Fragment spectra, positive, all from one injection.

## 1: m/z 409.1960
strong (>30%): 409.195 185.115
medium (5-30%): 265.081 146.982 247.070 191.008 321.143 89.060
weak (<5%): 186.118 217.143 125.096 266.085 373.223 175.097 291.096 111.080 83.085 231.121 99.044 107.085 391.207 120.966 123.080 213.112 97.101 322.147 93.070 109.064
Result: Tentatively bis[2-(2-butoxyethoxy)ethyl] hydrogen phosphate, CCCCOCCOCCOP(=O)(O)OCCOCCOCCCC or a related isomer (C16H35O8P, [M+Na]+). Estimated probability 0.51. Retention 4.3 min.
Structure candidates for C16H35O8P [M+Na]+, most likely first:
- 0.38 bis[2-(2-butoxyethoxy)ethyl] hydrogen phosphate, CCCCOCCOCCOP(=O)(O)OCCOCCOCCCC
- 0.04 bis(2-hexylperoxyethyl) hydrogen phosphate, CCCCCCOOCCOP(=O)(O)OCCOOCCCCCC
- 0.58 other
Fragment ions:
- 89.060: C4H9O2+
- 146.982: C2H5NaO4P+
- 185.115: C8H18NaO3+
- 191.008: C4H9NaO5P+
- 217.143: C11H21O4+
- 247.070: C8H17NaO5P+
- 265.081: C8H19NaO6P+
- 321.143: C12H27NaO6P+ loss of C4H8O2
- 409.195: C16H35NaO8P+ (precursor)

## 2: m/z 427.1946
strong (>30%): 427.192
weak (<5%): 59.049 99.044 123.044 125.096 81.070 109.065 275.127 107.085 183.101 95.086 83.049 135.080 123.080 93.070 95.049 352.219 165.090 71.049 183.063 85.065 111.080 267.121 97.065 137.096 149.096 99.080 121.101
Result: Best ion formula, uncertain: C19H32NaO9+. A better scan would help confirm this. Estimated probability 0.61. Retention 4.4 min.
Fragment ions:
- 59.049: C3H7O+
- 71.049: C4H7O+
- 81.070: C6H9+
- 83.049: C5H7O+
- 85.065: C5H9O+
- 93.070: C7H9+
- 95.049: C6H7O+
- 95.086: C7H11+
- 97.065: C6H9O+
- 99.044: C5H7O2+
- 99.080: C6H11O+
- 107.085: C8H11+
- 109.065: C7H9O+
- 111.080: C7H11O+
- 121.101: C9H13+
- 123.044: C7H7O2+
- 123.080: C8H11O+
- 125.096: C8H13O+
- 135.080: C9H11O+
- 137.096: C9H13O+
- 149.096: C10H13O+
- 165.090: C10H13O2+
- 183.063: C7H12NaO4+
- 183.101: C10H15O3+
- 275.127: C16H19O4+
- 427.192: C19H32NaO9+ (precursor)

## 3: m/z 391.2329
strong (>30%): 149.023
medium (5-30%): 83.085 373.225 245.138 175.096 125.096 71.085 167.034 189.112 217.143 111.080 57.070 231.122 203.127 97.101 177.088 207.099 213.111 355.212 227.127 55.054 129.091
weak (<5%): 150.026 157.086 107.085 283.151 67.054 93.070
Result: Best ion formula, uncertain: C19H35O8+. Retention 4.4 min.
Fragment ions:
- 55.054: C4H7+
- 57.070: C4H9+
- 71.085: C5H11+
- 83.085: C6H11+
- 97.101: C7H13+
- 107.085: C8H11+
- 111.080: C7H11O+
- 125.096: C8H13O+
- 129.091: C7H13O2+
- 149.023: C8H5O3+
- 157.086: C8H13O3+
- 167.034: C8H7O4+
- 175.096: C8H15O4+
- 189.112: C9H17O4+
- 203.127: C10H19O4+
- 213.111: C11H17O4+
- 217.143: C11H21O4+
- 227.127: C12H19O4+
- 231.122: C11H19O5+
- 245.138: C12H21O5+
- 355.212: C19H31O6+ loss of 2 H2O

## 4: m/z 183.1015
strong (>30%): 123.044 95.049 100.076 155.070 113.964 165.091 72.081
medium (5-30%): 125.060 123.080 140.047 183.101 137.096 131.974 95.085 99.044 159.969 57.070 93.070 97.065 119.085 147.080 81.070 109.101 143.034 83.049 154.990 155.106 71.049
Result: Likely formula C10H14O3 ([M+H]+, ion C10H15O3+). Estimated probability 0.77. Retention 4.4 min.
Structure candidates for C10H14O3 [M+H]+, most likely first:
- 0.10 Ramulosin, CC1CC2CCCC(O)=C2C(=O)O1
- 0.05 Xylariolide F, Cc1oc(=O)ccc1CCC(C)O
- 0.85 other
Fragment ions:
- 57.070: C4H9+
- 71.049: C4H7O+
- 81.070: C6H9+
- 83.049: C5H7O+
- 93.070: C7H9+ loss of C3H6O3
- 95.049: C6H7O+ loss of C4H8O2
- 95.085: C7H11+ loss of C3H4O3
- 97.065: C6H9O+ loss of C4H6O2
- 99.044: C5H7O2+ loss of C5H8O
- 109.101: C8H13+ loss of C2H2O3
- 119.085: C9H11+ loss of CH2O2 + H2O
- 123.044: C7H7O2+ loss of C3H8O
- 123.080: C8H11O+ loss of C2H4O2
- 125.060: C7H9O2+ loss of C3H6O
- 137.096: C9H13O+ loss of CH2O2
- 140.047: C7H8O3+•
- 147.080: C10H11O+ loss of 2 H2O
- 155.070: C8H11O3+ loss of C2H4
- 155.106: C9H15O2+ loss of CO
- 165.091: C10H13O2+ loss of H2O
- 183.101: C10H15O3+ (precursor)

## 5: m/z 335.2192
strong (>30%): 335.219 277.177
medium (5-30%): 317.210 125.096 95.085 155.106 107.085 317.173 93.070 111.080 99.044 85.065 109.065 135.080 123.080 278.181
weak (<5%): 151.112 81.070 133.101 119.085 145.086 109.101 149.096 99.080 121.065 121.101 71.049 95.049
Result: Best ion formula, uncertain: C18H32NaO4+. The call may need more than this one scan. Estimated probability 0.57. Retention 4.4 min.
Fragment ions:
- 71.049: C4H7O+
- 81.070: C6H9+
- 85.065: C5H9O+
- 93.070: C7H9+
- 95.049: C6H7O+
- 95.085: C7H11+
- 99.044: C5H7O2+
- 99.080: C6H11O+
- 107.085: C8H11+
- 109.065: C7H9O+
- 109.101: C8H13+
- 111.080: C7H11O+
- 119.085: C9H11+
- 121.065: C8H9O+
- 121.101: C9H13+
- 123.080: C8H11O+
- 125.096: C8H13O+
- 133.101: C10H13+
- 135.080: C9H11O+
- 145.086: C7H13O3+
- 149.096: C10H13O+
- 151.112: C10H15O+
- 155.106: C9H15O2+
- 277.177: C15H26NaO3+ loss of C3H6O
- 335.219: C18H32NaO4+ (precursor)

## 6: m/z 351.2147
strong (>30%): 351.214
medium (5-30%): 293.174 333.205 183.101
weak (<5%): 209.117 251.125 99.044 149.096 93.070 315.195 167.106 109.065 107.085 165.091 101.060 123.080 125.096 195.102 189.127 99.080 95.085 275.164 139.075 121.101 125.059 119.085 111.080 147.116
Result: Neutral losses: H2O to 333.205, 2 H2O to 315.195. Low-mass fragments fit 149.096 C10H13O+, 147.116 C11H15+, 139.075 C8H11O2+, 125.096 C8H13O+, 125.059 C7H9O2+, 123.080 C8H11O+, 121.101 C9H13+, 119.085 C9H11+, 111.080 C7H11O+, 109.065 C7H9O+, 107.085 C8H11+, 101.060 C5H9O2+, 99.080 C6H11O+, 99.044 C5H7O2+, 95.085 C7H11+, 93.070 C7H9+. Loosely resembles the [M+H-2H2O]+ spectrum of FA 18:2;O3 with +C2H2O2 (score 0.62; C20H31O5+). Retention 4.4 min.

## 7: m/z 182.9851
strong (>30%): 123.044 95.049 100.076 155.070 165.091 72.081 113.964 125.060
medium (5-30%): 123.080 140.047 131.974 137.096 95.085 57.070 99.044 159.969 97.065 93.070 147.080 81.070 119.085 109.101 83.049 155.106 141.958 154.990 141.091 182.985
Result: Probably not a sample metabolite as such: iron adduct ion, FeC5H7N2O2+. A better scan would help confirm this. Estimated probability 0.92. Retention 4.4 min.

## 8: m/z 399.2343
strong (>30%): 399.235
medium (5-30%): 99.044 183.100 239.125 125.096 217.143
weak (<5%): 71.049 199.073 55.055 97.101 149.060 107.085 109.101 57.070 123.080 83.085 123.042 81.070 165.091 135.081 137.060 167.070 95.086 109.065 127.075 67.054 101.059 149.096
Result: Likely formula C19H36O7 ([M+Na]+, ion C19H36NaO7+). Estimated probability 0.80. Retention 4.4 min.
Fragment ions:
- 55.055: C4H7+
- 57.070: C4H9+
- 67.054: C5H7+
- 71.049: C4H7O+
- 81.070: C6H9+
- 83.085: C6H11+
- 95.086: C7H11+
- 97.101: C7H13+
- 99.044: C5H7O2+
- 101.059: C5H9O2+
- 107.085: C8H11+
- 109.065: C7H9O+
- 109.101: C8H13+
- 123.042: C5H8NaO2+
- 123.080: C8H11O+
- 125.096: C8H13O+
- 127.075: C7H11O2+
- 135.081: C9H11O+
- 137.060: C8H9O2+
- 149.060: C9H9O2+
- 149.096: C10H13O+
- 165.091: C10H13O2+
- 167.070: C9H11O3+
- 183.100: C8H16NaO3+
- 217.143: C11H21O4+
- 239.125: C11H20NaO4+
- 399.235: C19H36NaO7+ (precursor)

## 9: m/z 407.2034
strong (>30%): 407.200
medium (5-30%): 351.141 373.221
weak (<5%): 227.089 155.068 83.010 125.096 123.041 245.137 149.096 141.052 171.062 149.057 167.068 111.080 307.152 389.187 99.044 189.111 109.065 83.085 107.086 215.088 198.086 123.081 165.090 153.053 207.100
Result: Neutral losses: C4H8 to 351.141. Low-mass fragments fit 149.096 C10H13O+, 125.096 C8H13O+, 123.081 C8H11O+, 111.080 C7H11O+, 109.065 C7H9O+, 107.086 C8H11+, 99.044 C5H7O2+, 83.085 C6H11+. Retention 4.4 min.

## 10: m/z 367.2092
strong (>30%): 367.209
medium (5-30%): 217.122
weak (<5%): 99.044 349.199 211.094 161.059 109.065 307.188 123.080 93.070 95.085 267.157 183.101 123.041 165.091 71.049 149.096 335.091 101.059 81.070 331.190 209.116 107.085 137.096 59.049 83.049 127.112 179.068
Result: Best ion formula, uncertain: C18H32NaO6+. A better scan would help confirm this. Estimated probability 0.79. Retention 4.4 min.
Fragment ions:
- 59.049: C3H7O+
- 71.049: C4H7O+
- 81.070: C6H9+
- 83.049: C5H7O+
- 93.070: C7H9+
- 95.085: C7H11+
- 99.044: C5H7O2+
- 101.059: C5H9O2+
- 107.085: C8H11+
- 109.065: C7H9O+
- 123.041: C5H8NaO2+
- 123.080: C8H11O+
- 127.112: C8H15O+
- 137.096: C9H13O+
- 149.096: C10H13O+
- 161.059: C10H9O2+
- 165.091: C10H13O2+
- 179.068: C8H12NaO3+
- 183.101: C10H15O3+
- 211.094: C9H16NaO4+
- 267.157: C13H24NaO4+
- 307.188: C16H28NaO4+ loss of C2H4O2
- 349.199: C18H30NaO5+ loss of H2O
- 367.209: C18H32NaO6+ (precursor)

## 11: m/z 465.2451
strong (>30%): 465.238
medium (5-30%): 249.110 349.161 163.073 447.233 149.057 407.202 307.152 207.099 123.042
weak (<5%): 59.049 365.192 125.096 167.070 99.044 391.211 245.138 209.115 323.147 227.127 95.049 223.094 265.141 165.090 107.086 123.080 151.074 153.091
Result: Tentative formulas, best first: C23H38NaO8+ 0.69. If right, neutral C23H38O8, [M+Na]+. Under C23H38NaO8+: fragment formulas: 391.211 C22H31O6+, 365.192 C18H30NaO6+, 349.161 C17H26NaO6+, 323.147 C15H24NaO6+, 307.152 C15H24NaO5+, 265.141 C13H22NaO4+, 249.110 C12H18NaO4+, 245.138 C12H21O5+, 227.127 C12H19O4+, 223.094 C10H16NaO4+, 209.115 C10H18NaO3+, 207.099 C10H16NaO3+, 167.070 C9H11O3+, 163.073 C8H12NaO2+, 153.091 C9H13O2+, 149.057 C7H10NaO2+, 125.096 C8H13O+, 123.080 C8H11O+, 123.042 C5H8NaO2+, 107.086 C8H11+, 99.044 C5H7O2+, 95.049 C6H7O+, 59.049 C3H7O+. Retention 4.4 min.

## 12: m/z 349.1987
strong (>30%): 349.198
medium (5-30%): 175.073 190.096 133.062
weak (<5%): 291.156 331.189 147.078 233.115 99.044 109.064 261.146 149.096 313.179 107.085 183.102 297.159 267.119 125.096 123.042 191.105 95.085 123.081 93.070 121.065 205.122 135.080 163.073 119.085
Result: Best ion formula, uncertain: C18H30NaO5+. Estimated probability 0.56. Retention 4.4 min.
Fragment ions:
- 93.070: C7H9+
- 95.085: C7H11+
- 99.044: C5H7O2+
- 107.085: C8H11+
- 109.064: C7H9O+
- 119.085: C9H11+
- 121.065: C8H9O+
- 123.042: C5H8NaO2+
- 123.081: C8H11O+
- 125.096: C8H13O+
- 133.062: C7H10NaO+
- 135.080: C9H11O+
- 147.078: C8H12NaO+
- 149.096: C10H13O+
- 163.073: C8H12NaO2+
- 175.073: C9H12NaO2+
- 183.102: C10H15O3+
- 205.122: C13H17O2+
- 233.115: C12H18NaO3+
- 261.146: C14H22NaO3+ loss of C4H8O2
- 291.156: C15H24NaO4+ loss of C3H6O
- 331.189: C18H28NaO4+ loss of H2O
- 349.198: C18H30NaO5+ (precursor)

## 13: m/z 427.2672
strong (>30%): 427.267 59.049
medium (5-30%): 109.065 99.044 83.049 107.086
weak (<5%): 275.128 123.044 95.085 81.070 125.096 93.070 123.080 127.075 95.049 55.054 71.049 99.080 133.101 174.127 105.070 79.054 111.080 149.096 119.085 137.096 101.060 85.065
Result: Low-mass fragments fit 174.127 C12H16N+, 149.096 C10H13O+, 137.096 C9H13O+, 133.101 C10H13+, 127.075 C7H11O2+, 125.096 C8H13O+, 123.080 C8H11O+, 123.044 C7H7O2+, 119.085 C9H11+, 111.080 C7H11O+, 109.065 C7H9O+, 107.086 C8H11+, 105.070 C8H9+, 101.060 C5H9O2+, 99.080 C6H11O+, 99.044 C5H7O2+, 95.085 C7H11+, 95.049 C6H7O+, 93.070 C7H9+, 85.065 C5H9O+, 83.049 C5H7O+, 81.070 C6H9+, 79.054 C6H7+, 71.049 C4H7O+, 59.049 C3H7O+, 55.054 C4H7+. Tentative formulas, best first: C23H39O7+ 0.23. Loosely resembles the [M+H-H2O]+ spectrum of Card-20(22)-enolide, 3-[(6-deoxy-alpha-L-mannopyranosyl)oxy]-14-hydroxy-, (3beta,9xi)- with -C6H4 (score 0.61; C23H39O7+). Retention 4.4 min.

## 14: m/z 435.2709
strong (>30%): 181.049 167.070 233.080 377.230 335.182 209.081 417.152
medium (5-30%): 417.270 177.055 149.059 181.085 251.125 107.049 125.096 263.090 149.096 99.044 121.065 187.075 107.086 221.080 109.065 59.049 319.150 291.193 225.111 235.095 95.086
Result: Low-mass fragments fit 149.096 C10H13O+, 125.096 C8H13O+, 121.065 C8H9O+, 109.065 C7H9O+, 107.086 C8H11+, 107.049 C7H7O+, 99.044 C5H7O2+, 95.086 C7H11+, 59.049 C3H7O+. Retention 4.5 min.

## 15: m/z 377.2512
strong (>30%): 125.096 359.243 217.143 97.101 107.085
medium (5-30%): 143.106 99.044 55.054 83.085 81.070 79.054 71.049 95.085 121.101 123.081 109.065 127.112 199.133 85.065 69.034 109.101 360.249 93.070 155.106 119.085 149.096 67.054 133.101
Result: Best ion formula, uncertain: C19H37O7+. Retention 4.5 min.
Fragment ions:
- 55.054: C4H7+
- 67.054: C5H7+
- 69.034: C4H5O+
- 71.049: C4H7O+
- 79.054: C6H7+
- 81.070: C6H9+
- 83.085: C6H11+
- 85.065: C5H9O+
- 93.070: C7H9+
- 95.085: C7H11+
- 97.101: C7H13+
- 99.044: C5H7O2+
- 107.085: C8H11+
- 109.065: C7H9O+
- 109.101: C8H13+
- 119.085: C9H11+
- 121.101: C9H13+
- 123.081: C8H11O+
- 125.096: C8H13O+
- 127.112: C8H15O+
- 133.101: C10H13+
- 143.106: C8H15O2+
- 149.096: C10H13O+
- 155.106: C9H15O2+
- 199.133: C11H19O3+
- 217.143: C11H21O4+
- 359.243: C19H35O6+ loss of H2O

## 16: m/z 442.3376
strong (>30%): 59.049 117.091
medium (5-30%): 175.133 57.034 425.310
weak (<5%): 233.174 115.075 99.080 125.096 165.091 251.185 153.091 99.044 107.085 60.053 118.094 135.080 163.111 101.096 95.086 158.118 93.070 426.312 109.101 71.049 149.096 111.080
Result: Likely PPG (7), CC(O)COC(C)COC(C)COC(C)COC(C)COC(C)COC(C)CO (C21H44O8, [M+NH4]+). Class: Organooxygen compounds. Estimated probability 0.85. Retention 4.5 min.
Structure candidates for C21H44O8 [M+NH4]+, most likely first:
- 0.85 PPG (7), CC(O)COC(C)COC(C)COC(C)COC(C)COC(C)COC(C)CO
- 0.03 CC(O)COCC(C)OCC(C)OCC(C)OCC(C)OCC(C)OCC(C)O
- 0.12 other
Fragment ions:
- 57.034: C3H5O+
- 59.049: C3H7O+
- 117.091: C6H13O2+
- 175.133: C9H19O3+
- 233.174: C12H25O4+
- 425.310: C21H45O8+ loss of NH3

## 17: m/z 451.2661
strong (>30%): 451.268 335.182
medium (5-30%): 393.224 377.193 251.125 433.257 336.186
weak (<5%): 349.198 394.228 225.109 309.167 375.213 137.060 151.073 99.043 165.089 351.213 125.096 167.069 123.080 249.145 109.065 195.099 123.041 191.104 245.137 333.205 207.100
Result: Best ion formula, uncertain: C23H40NaO7+. A better scan would help confirm this. Estimated probability 0.74. Retention 4.5 min.
Fragment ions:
- 225.109: C10H18NaO4+
- 251.125: C12H20NaO4+
- 309.167: C15H26NaO5+
- 335.182: C17H28NaO5+
- 349.198: C18H30NaO5+
- 375.213: C20H32NaO5+ loss of C3H8O2
- 377.193: C19H30NaO6+ loss of C4H10O
- 393.224: C20H34NaO6+ loss of C3H6O
- 451.268: C23H40NaO7+ (precursor)

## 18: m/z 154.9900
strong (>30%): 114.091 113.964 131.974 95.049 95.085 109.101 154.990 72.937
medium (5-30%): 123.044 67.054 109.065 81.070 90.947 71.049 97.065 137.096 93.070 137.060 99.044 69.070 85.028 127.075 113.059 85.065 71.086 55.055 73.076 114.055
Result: Probably not a sample metabolite as such: iron adduct ion, FeC4H7N2O+. A better scan would help confirm this. Estimated probability 0.93. Retention 4.5 min.

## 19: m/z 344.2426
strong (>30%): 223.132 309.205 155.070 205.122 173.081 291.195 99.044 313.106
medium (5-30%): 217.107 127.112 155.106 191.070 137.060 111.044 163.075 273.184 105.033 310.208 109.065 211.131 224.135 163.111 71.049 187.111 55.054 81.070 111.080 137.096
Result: Likely formula C18H30O5 ([M+NH4]+, ion C18H34NO5+). Estimated probability 0.98. Retention 4.5 min.
Fragment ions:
- 55.054: C4H7+
- 71.049: C4H7O+
- 81.070: C6H9+
- 99.044: C5H7O2+
- 105.033: C7H5O+
- 109.065: C7H9O+
- 111.044: C6H7O2+
- 111.080: C7H11O+
- 127.112: C8H15O+
- 137.060: C8H9O2+
- 137.096: C9H13O+
- 155.070: C8H11O3+
- 155.106: C9H15O2+
- 163.075: C10H11O2+
- 163.111: C11H15O+
- 173.081: C8H13O4+
- 187.111: C13H15O+
- 217.107: C10H17O5+
- 273.184: C18H25O2+ loss of H9NO3
- 291.195: C18H27O3+ loss of 2 H2O + NH3
- 309.205: C18H29O4+ loss of H2O + NH3

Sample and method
Source given for the study: built environment
Instrument: Q Exactive
Run details: surface location: floor_addIfOfficeOrLab; extract: 50% ethanol; material: vinyl surface swab; method: C18 positive ESI Q Exactive Plus; setting: office building
Study: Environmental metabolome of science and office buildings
Tags: built environment
Repository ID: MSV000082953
